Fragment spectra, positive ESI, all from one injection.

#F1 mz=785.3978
MZ 461.290 rel_int 677 assignment C27H41O6+
MZ 443.279 rel_int 1000 assignment C27H39O5+
MZ 387.252 rel_int 146
MZ 369.241 rel_int 319
MZ 351.232 rel_int 435 assignment C24H31O2+
MZ 333.221 rel_int 140 assignment C24H29O+
MZ 329.084 rel_int 204
MZ 315.084 rel_int 177
MZ 91.039 rel_int 109 assignment C3H7O3+
MZ 85.029 rel_int 121 assignment C4H5O2+
Interpretation: Tentative composition C39H61O16+. Likely class: Steroids and steroid derivatives. Elutes at 364 s.

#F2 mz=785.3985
MZ 461.289 rel_int 488 assignment C27H41O6+
MZ 443.279 rel_int 1000 assignment C27H39O5+
MZ 387.253 rel_int 161 assignment C24H35O4+
MZ 369.244 rel_int 250 assignment C24H33O3+
MZ 351.233 rel_int 319 assignment C24H31O2+
MZ 341.245 rel_int 86
MZ 329.084 rel_int 242
MZ 315.085 rel_int 356
MZ 97.029 rel_int 100 assignment C5H5O2+
MZ 85.029 rel_int 117 assignment C4H5O2+
Interpretation: Tentative composition C39H61O16+. Likely class: Steroids and steroid derivatives. Elutes at 365 s.

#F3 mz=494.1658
MZ 271.154 rel_int 57 assignment C14H23O5+
MZ 206.045 rel_int 1000 assignment C10H8NO4+
MZ 145.050 rel_int 85 assignment C6H9O4+
MZ 127.039 rel_int 120 assignment C6H7O3+
MZ 109.029 rel_int 46 assignment C6H5O2+
MZ 107.049 rel_int 89 assignment C7H7O+
MZ 97.029 rel_int 80 assignment C5H5O2+
MZ 91.055 rel_int 197 assignment C7H7+
MZ 85.029 rel_int 70 assignment C4H5O2+
MZ 57.071 rel_int 121 assignment C4H9+
Interpretation: Tentative composition C23H28NO11+. Elutes at 369 s.

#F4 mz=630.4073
MZ 229.143 rel_int 63 assignment C12H21O4+
MZ 199.133 rel_int 1000 assignment C11H19O3+
MZ 133.086 rel_int 116 assignment C6H13O3+
MZ 89.060 rel_int 131 assignment C4H9O2+
Interpretation: Tentative composition C29H60NO13+. Elutes at 372 s.

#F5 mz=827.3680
MZ 827.365 rel_int 1000 assignment precursor
MZ 754.395 rel_int 89
MZ 455.190 rel_int 214 assignment C20H32NaO10+
MZ 437.178 rel_int 100 assignment C20H30NaO9+
MZ 315.087 rel_int 411 assignment C17H15O6+
MZ 271.239 rel_int 106
MZ 200.211 rel_int 66
MZ 191.031 rel_int 179 assignment C8H8NaO4+
MZ 169.050 rel_int 81 assignment C8H9O4+
MZ 121.987 rel_int 73
Interpretation: Tentative composition C38H60NaO18+. Elutes at 372 s.

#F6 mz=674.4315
MZ 477.284 rel_int 42
MZ 459.273 rel_int 55
MZ 199.133 rel_int 1000 assignment C11H19O3+
MZ 133.086 rel_int 131 assignment C6H13O3+
MZ 89.060 rel_int 153 assignment C4H9O2+
Interpretation: Likely formula C31H60O14 ([M+NH4]+, ion C31H64NO14+). Elutes at 372 s.

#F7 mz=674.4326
MZ 477.285 rel_int 65
MZ 459.274 rel_int 54
MZ 199.133 rel_int 1000 assignment C11H19O3+
MZ 133.086 rel_int 104 assignment C6H13O3+
MZ 89.060 rel_int 134 assignment C4H9O2+
Interpretation: Likely formula C31H60O14 ([M+NH4]+, ion C31H64NO14+). Elutes at 373 s.

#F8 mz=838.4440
MZ 479.301 rel_int 1000 assignment C27H43O7+
MZ 461.290 rel_int 453 assignment C27H41O6+
MZ 285.169 rel_int 328 assignment C15H25O5+
MZ 269.175 rel_int 979 assignment C15H25O4+
MZ 267.159 rel_int 235 assignment C15H23O4+
MZ 211.133 rel_int 363 assignment C12H19O3+
MZ 195.138 rel_int 91 assignment C12H19O2+
MZ 193.123 rel_int 247 assignment C12H17O2+
MZ 149.133 rel_int 126 assignment C11H17+
MZ 67.055 rel_int 67 assignment C5H7+
Interpretation: Tentative composition C39H68NO18+. Elutes at 374 s.

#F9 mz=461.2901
MZ 461.290 rel_int 1000 assignment precursor
MZ 443.279 rel_int 176 assignment C27H39O5+ (loss of H2O)
MZ 369.243 rel_int 176 assignment C24H33O3+ (loss of C3H8O3)
MZ 193.122 rel_int 228 assignment C12H17O2+
MZ 149.133 rel_int 165 assignment C11H17+
MZ 93.070 rel_int 122 assignment C7H9+
MZ 83.086 rel_int 131 assignment C6H11+
MZ 81.070 rel_int 182 assignment C6H9+
MZ 81.034 rel_int 181 assignment C5H5O+
MZ 67.055 rel_int 152 assignment C5H7+
Interpretation: Tentative composition C27H41O6+. Elutes at 374 s.

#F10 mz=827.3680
MZ 827.366 rel_int 1000 assignment precursor
MZ 745.727 rel_int 66
MZ 745.589 rel_int 95
MZ 671.007 rel_int 70
MZ 455.188 rel_int 195 assignment C20H32NaO10+
MZ 437.174 rel_int 113 assignment C29H25O4+
MZ 413.180 rel_int 90 assignment C20H29O9+
MZ 339.261 rel_int 107
MZ 315.085 rel_int 329 assignment C15H16NaO6+
MZ 191.031 rel_int 176 assignment C8H8NaO4+
Interpretation: Tentative composition C38H60NaO18+. Elutes at 375 s.

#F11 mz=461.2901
MZ 461.290 rel_int 1000 assignment precursor
MZ 443.279 rel_int 170 assignment C27H39O5+ (loss of H2O)
MZ 369.242 rel_int 174 assignment C24H33O3+ (loss of C3H8O3)
MZ 193.123 rel_int 232 assignment C12H17O2+
MZ 149.133 rel_int 183 assignment C11H17+
MZ 93.070 rel_int 137 assignment C7H9+
MZ 83.086 rel_int 148 assignment C6H11+
MZ 81.070 rel_int 152 assignment C6H9+
MZ 81.034 rel_int 191 assignment C5H5O+
MZ 67.055 rel_int 117 assignment C5H7+
Interpretation: Tentative composition C27H41O6+. Elutes at 376 s.

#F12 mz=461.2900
MZ 461.290 rel_int 1000 assignment precursor
MZ 369.242 rel_int 157 assignment C24H33O3+ (loss of C3H8O3)
MZ 193.122 rel_int 343 assignment C12H17O2+
MZ 149.132 rel_int 274 assignment C11H17+
MZ 95.050 rel_int 165 assignment C6H7O+
MZ 93.070 rel_int 180 assignment C7H9+
MZ 83.086 rel_int 154 assignment C6H11+
MZ 81.071 rel_int 299 assignment C6H9+
MZ 81.034 rel_int 234 assignment C5H5O+
MZ 67.055 rel_int 183 assignment C5H7+
Interpretation: Tentative composition C27H41O6+. Elutes at 377 s.

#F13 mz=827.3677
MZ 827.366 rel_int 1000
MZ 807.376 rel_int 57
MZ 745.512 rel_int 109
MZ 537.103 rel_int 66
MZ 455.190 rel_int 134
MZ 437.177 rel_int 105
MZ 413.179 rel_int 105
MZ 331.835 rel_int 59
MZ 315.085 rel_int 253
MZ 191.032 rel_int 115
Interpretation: Tentative composition C38H60NaO18+. Elutes at 377 s.

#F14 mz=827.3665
MZ 827.366 rel_int 1000 assignment precursor
MZ 814.179 rel_int 75
MZ 674.540 rel_int 83
MZ 547.285 rel_int 73
MZ 455.188 rel_int 125 assignment C20H32NaO10+
MZ 437.179 rel_int 147 assignment C20H30NaO9+
MZ 413.177 rel_int 105
MZ 315.087 rel_int 253 assignment C17H15O6+
MZ 251.052 rel_int 100 assignment C10H12NaO6+
MZ 191.031 rel_int 188 assignment C8H8NaO4+
Interpretation: Tentative composition C38H60NaO18+. Elutes at 378 s.

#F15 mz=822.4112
MZ 745.585 rel_int 52
MZ 463.312 rel_int 217
MZ 415.195 rel_int 61 assignment C20H31O9+
MZ 373.184 rel_int 47
MZ 339.315 rel_int 55
MZ 295.154 rel_int 607 assignment C16H23O5+
MZ 253.144 rel_int 112 assignment C14H21O4+
MZ 211.060 rel_int 130 assignment C10H11O5+
MZ 169.050 rel_int 1000 assignment C8H9O4+
MZ 127.039 rel_int 96 assignment C6H7O3+
Interpretation: Likely formula C38H60O18 ([M+NH4]+, ion C38H64NO18+). Elutes at 382 s.

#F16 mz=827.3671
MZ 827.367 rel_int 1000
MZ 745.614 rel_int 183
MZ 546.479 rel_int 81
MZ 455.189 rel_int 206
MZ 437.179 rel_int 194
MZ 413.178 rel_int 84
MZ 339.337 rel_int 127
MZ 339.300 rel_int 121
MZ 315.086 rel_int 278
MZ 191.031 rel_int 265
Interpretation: Tentative composition C38H60NaO18+. Elutes at 385 s.

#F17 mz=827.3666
MZ 827.364 rel_int 1000 assignment precursor
MZ 745.716 rel_int 108
MZ 455.191 rel_int 244 assignment C22H31O10+
MZ 437.177 rel_int 147
MZ 413.179 rel_int 97 assignment C18H30NaO9+
MZ 395.166 rel_int 98 assignment C27H23O3+
MZ 339.339 rel_int 76
MZ 339.302 rel_int 138
MZ 315.086 rel_int 198 assignment C17H15O6+
MZ 191.032 rel_int 257 assignment C8H8NaO4+
Interpretation: Tentative composition C38H60NaO18+. Elutes at 386 s.

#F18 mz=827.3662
MZ 827.367 rel_int 1000 assignment precursor
MZ 455.190 rel_int 244 assignment C20H32NaO10+
MZ 437.178 rel_int 146 assignment C20H30NaO9+
MZ 413.178 rel_int 77 assignment C18H30NaO9+
MZ 315.086 rel_int 156 assignment C17H15O6+
MZ 251.053 rel_int 60 assignment C10H12NaO6+
MZ 191.031 rel_int 224 assignment C8H8NaO4+
MZ 169.049 rel_int 53 assignment C8H9O4+
MZ 109.101 rel_int 74 assignment C8H13+
MZ 109.029 rel_int 45 assignment C6H5O2+
Interpretation: Likely formula C38H60O18 ([M+Na]+, ion C38H60NaO18+). Elutes at 387 s.

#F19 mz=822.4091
MZ 745.714 rel_int 59
MZ 463.306 rel_int 247 assignment C27H43O6+
MZ 295.154 rel_int 330 assignment C16H23O5+
MZ 253.144 rel_int 109 assignment C14H21O4+
MZ 215.128 rel_int 85 assignment C11H19O4+
MZ 211.060 rel_int 60 assignment C10H11O5+
MZ 169.050 rel_int 1000 assignment C8H9O4+
MZ 127.039 rel_int 106 assignment C6H7O3+
MZ 109.102 rel_int 292 assignment C8H13+
MZ 109.029 rel_int 413 assignment C6H5O2+
Interpretation: Likely formula C38H60O18 ([M+NH4]+, ion C38H64NO18+). Elutes at 388 s.

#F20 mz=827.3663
MZ 827.368 rel_int 1000 assignment precursor
MZ 745.737 rel_int 99
MZ 455.189 rel_int 157 assignment C20H32NaO10+
MZ 437.178 rel_int 128 assignment C20H30NaO9+
MZ 413.179 rel_int 73 assignment C18H30NaO9+
MZ 339.308 rel_int 79
MZ 315.086 rel_int 156 assignment C17H15O6+
MZ 251.052 rel_int 73
MZ 191.032 rel_int 200 assignment C8H8NaO4+
MZ 169.049 rel_int 83 assignment C8H9O4+
Interpretation: Likely formula C38H60O18 ([M+Na]+, ion C38H60NaO18+). Elutes at 388 s.

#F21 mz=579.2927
MZ 353.268 rel_int 185
MZ 337.274 rel_int 726 assignment C21H37O3+
MZ 317.063 rel_int 138 assignment C9H18O10P+
MZ 263.236 rel_int 266 assignment C18H31O+
MZ 261.222 rel_int 147 assignment C18H29O+
MZ 245.227 rel_int 151 assignment C18H29+
MZ 155.010 rel_int 1000 assignment C3H8O5P+
MZ 98.985 rel_int 153 assignment H4O4P+
MZ 95.086 rel_int 174 assignment C7H11+
MZ 81.070 rel_int 164 assignment C6H9+
Interpretation: Tentative composition C27H48O11P+. Likely class: Glycerophospholipids. Elutes at 389 s.

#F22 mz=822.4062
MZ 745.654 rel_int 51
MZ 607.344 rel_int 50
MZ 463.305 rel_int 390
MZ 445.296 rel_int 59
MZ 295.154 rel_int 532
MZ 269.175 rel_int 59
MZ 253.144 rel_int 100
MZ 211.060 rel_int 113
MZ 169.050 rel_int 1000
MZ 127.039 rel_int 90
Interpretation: Small ions: 169.050 C8H9O4+, 127.039 C6H7O3+. Elutes at 389 s.

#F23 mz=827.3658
MZ 827.367 rel_int 1000 assignment precursor
MZ 455.189 rel_int 145 assignment C20H32NaO10+
MZ 437.179 rel_int 118 assignment C20H30NaO9+
MZ 413.180 rel_int 83 assignment C18H30NaO9+
MZ 395.166 rel_int 57
MZ 315.087 rel_int 167 assignment C17H15O6+
MZ 251.053 rel_int 89 assignment C10H12NaO6+
MZ 191.032 rel_int 224 assignment C8H8NaO4+
MZ 169.050 rel_int 61 assignment C8H9O4+
MZ 127.001 rel_int 49 assignment C3H4NaO4+
Interpretation: Likely formula C38H60O18 ([M+Na]+, ion C38H60NaO18+). Elutes at 390 s.

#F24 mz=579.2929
MZ 353.268 rel_int 117
MZ 337.274 rel_int 635 assignment C21H37O3+
MZ 317.063 rel_int 97 assignment C9H18O10P+
MZ 263.237 rel_int 283 assignment C18H31O+
MZ 261.222 rel_int 165 assignment C18H29O+
MZ 245.227 rel_int 128 assignment C18H29+
MZ 155.010 rel_int 1000 assignment C3H8O5P+
MZ 109.102 rel_int 135 assignment C8H13+
MZ 98.985 rel_int 114 assignment H4O4P+
MZ 95.086 rel_int 154 assignment C7H11+
Interpretation: Tentative composition C27H48O11P+. Elutes at 390 s.

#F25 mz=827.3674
MZ 827.365 rel_int 1000 assignment precursor
MZ 455.190 rel_int 241 assignment C20H32NaO10+
MZ 437.178 rel_int 111 assignment C20H30NaO9+
MZ 413.176 rel_int 119 assignment C27H25O4+
MZ 339.335 rel_int 79
MZ 339.297 rel_int 96
MZ 315.086 rel_int 208 assignment C17H15O6+
MZ 251.052 rel_int 93
MZ 191.032 rel_int 212 assignment C8H8NaO4+
MZ 109.029 rel_int 72 assignment C6H5O2+
Interpretation: Tentative composition C38H60NaO18+. Elutes at 391 s.

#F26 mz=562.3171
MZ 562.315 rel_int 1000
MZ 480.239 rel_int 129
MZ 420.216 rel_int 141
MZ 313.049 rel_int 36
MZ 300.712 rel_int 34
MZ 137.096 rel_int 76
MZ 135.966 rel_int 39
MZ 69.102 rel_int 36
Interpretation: Ranked ion formulas (unconfirmed): C34H44NO6+ 0.17. Small ions: 137.096 C9H13O+. Elutes at 392 s.

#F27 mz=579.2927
MZ 353.267 rel_int 122
MZ 337.274 rel_int 710 assignment C21H37O3+
MZ 317.063 rel_int 147 assignment C9H18O10P+
MZ 263.236 rel_int 359 assignment C18H31O+
MZ 245.227 rel_int 154 assignment C18H29+
MZ 155.010 rel_int 1000 assignment C3H8O5P+
MZ 109.102 rel_int 134 assignment C8H13+
MZ 98.985 rel_int 144 assignment H4O4P+
MZ 95.086 rel_int 156 assignment C7H11+
MZ 81.070 rel_int 205 assignment C6H9+
Interpretation: Tentative composition C27H48O11P+. Likely class: Glycerophospholipids. Elutes at 392 s.

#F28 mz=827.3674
MZ 827.367 rel_int 1000 assignment precursor
MZ 455.187 rel_int 197
MZ 437.179 rel_int 168 assignment C20H30NaO9+
MZ 413.178 rel_int 129 assignment C18H30NaO9+
MZ 395.168 rel_int 53 assignment C18H28NaO8+
MZ 315.086 rel_int 154 assignment C17H15O6+
MZ 293.062 rel_int 86
MZ 191.032 rel_int 246 assignment C8H8NaO4+
MZ 169.050 rel_int 66 assignment C8H9O4+
MZ 109.029 rel_int 68 assignment C6H5O2+
Interpretation: Likely formula C38H60O18 ([M+Na]+, ion C38H60NaO18+). Elutes at 392 s.

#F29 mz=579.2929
MZ 353.266 rel_int 135
MZ 337.274 rel_int 755 assignment C21H37O3+
MZ 317.063 rel_int 148 assignment C9H18O10P+
MZ 263.237 rel_int 320 assignment C18H31O+
MZ 245.228 rel_int 150 assignment C18H29+
MZ 155.010 rel_int 1000 assignment C3H8O5P+
MZ 109.101 rel_int 132 assignment C8H13+
MZ 98.984 rel_int 117 assignment H4O4P+
MZ 95.086 rel_int 186 assignment C7H11+
MZ 81.070 rel_int 196 assignment C6H9+
Interpretation: Tentative composition C27H48O11P+. Likely class: Glycerophospholipids. Elutes at 393 s.

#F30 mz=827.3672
MZ 827.367 rel_int 1000 assignment precursor
MZ 455.188 rel_int 210 assignment C20H32NaO10+
MZ 437.176 rel_int 194 assignment C29H25O4+
MZ 413.177 rel_int 126
MZ 395.169 rel_int 65 assignment C18H28NaO8+
MZ 315.085 rel_int 157 assignment C15H16NaO6+
MZ 251.053 rel_int 84 assignment C10H12NaO6+
MZ 209.114 rel_int 42 assignment C10H18NaO3+
MZ 191.032 rel_int 191 assignment C8H8NaO4+
MZ 169.049 rel_int 49 assignment C8H9O4+
Interpretation: Likely formula C38H60O18 ([M+Na]+, ion C38H60NaO18+). Elutes at 394 s.

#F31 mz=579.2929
MZ 353.266 rel_int 97
MZ 337.274 rel_int 588 assignment C21H37O3+
MZ 317.064 rel_int 122 assignment C9H18O10P+
MZ 263.237 rel_int 323 assignment C18H31O+
MZ 245.226 rel_int 153 assignment C18H29+
MZ 155.010 rel_int 1000 assignment C3H8O5P+
MZ 109.101 rel_int 115 assignment C8H13+
MZ 98.985 rel_int 125 assignment H4O4P+
MZ 95.086 rel_int 172 assignment C7H11+
MZ 81.071 rel_int 177 assignment C6H9+
Interpretation: Tentative composition C27H48O11P+. Elutes at 394 s.

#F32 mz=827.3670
MZ 827.367 rel_int 1000 assignment precursor
MZ 455.189 rel_int 194 assignment C20H32NaO10+
MZ 437.178 rel_int 148 assignment C20H30NaO9+
MZ 413.177 rel_int 112
MZ 395.167 rel_int 57
MZ 315.086 rel_int 114 assignment C17H15O6+
MZ 251.052 rel_int 70 assignment C10H12NaO6+
MZ 191.032 rel_int 220 assignment C8H8NaO4+
MZ 169.049 rel_int 48 assignment C8H9O4+
MZ 109.102 rel_int 53 assignment C8H13+
Interpretation: Likely formula C38H60O18 ([M+Na]+, ion C38H60NaO18+). Elutes at 395 s.

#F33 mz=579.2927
MZ 337.274 rel_int 727 assignment C21H37O3+
MZ 317.063 rel_int 130 assignment C9H18O10P+
MZ 263.237 rel_int 323 assignment C18H31O+
MZ 245.227 rel_int 153 assignment C18H29+
MZ 155.010 rel_int 1000 assignment C3H8O5P+
MZ 123.117 rel_int 99 assignment C9H15+
MZ 109.102 rel_int 107 assignment C8H13+
MZ 98.985 rel_int 127 assignment H4O4P+
MZ 95.086 rel_int 172 assignment C7H11+
MZ 81.071 rel_int 164 assignment C6H9+
Interpretation: Tentative composition C27H48O11P+. Likely class: Glycerophospholipids. Elutes at 396 s.

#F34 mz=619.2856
MZ 619.285 rel_int 1000 assignment precursor
MZ 500.250 rel_int 53
MZ 457.233 rel_int 175 assignment C21H39NaO7P+
MZ 439.221 rel_int 681
MZ 377.266 rel_int 107 assignment C21H38NaO4+
MZ 337.274 rel_int 376 assignment C21H37O3+
MZ 283.018 rel_int 875 assignment C6H13NaO9P+
MZ 265.008 rel_int 239 assignment C6H11NaO8P+
MZ 203.052 rel_int 95 assignment C6H12NaO6+
MZ 176.992 rel_int 77 assignment C3H7NaO5P+
Interpretation: Tentatively the lipid LPI 18:2 (C27H49O12P, [M+Na]+). Elutes at 396 s.

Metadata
Source: Kerria japonica
MS platform: Orbitrap Fusion
Preparation in this study: Methanolic extracts of plant tissue analysed on an Orbitrap Fusion mass spectrometer.
Material: leaf
Extract: methanol
Method: Orbitrap Fusion
Dataset: Moroidin producing plant extracts
Repository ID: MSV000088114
